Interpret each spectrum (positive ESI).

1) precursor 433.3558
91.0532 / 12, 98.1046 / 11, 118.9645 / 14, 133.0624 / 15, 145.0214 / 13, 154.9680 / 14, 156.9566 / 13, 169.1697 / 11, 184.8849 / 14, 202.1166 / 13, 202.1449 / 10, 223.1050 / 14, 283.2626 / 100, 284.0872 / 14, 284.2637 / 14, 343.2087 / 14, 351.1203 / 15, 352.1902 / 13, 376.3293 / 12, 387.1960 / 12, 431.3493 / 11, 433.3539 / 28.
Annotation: Low-mass fragments fit 169.1697 C10H21N2+. RT 8.9 min.

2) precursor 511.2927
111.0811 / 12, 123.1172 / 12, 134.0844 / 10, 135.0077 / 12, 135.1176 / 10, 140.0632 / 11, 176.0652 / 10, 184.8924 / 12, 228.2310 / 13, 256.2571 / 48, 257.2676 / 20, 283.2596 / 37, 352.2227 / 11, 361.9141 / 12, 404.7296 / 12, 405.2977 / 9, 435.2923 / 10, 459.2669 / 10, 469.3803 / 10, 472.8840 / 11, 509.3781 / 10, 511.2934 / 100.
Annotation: Low-mass fragments fit 135.1176 C10H15+, 123.1172 C9H15+, 111.0811 C7H11O+. RT 9.9 min.

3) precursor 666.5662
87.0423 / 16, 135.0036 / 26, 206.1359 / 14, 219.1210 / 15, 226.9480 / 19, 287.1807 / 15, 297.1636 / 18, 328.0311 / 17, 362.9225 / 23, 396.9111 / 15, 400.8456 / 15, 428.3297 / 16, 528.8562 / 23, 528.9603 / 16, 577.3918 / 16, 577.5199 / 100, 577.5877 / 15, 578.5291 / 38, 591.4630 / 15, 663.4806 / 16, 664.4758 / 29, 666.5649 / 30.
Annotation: Best ion formula, uncertain: C40H76NO6+. Much of the strong signal is not assigned to this ion. RT 12.2 min.

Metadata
Species named by the depositors: Homo sapiens
Acquired on: maXis
Study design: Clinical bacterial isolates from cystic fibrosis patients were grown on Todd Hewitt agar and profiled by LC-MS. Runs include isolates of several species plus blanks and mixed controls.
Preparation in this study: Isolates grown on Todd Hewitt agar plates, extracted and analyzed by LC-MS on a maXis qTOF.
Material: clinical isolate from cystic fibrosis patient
Medium: Todd Hewitt agar
Data set: CF Strains Todd Hewitt Agar
MassIVE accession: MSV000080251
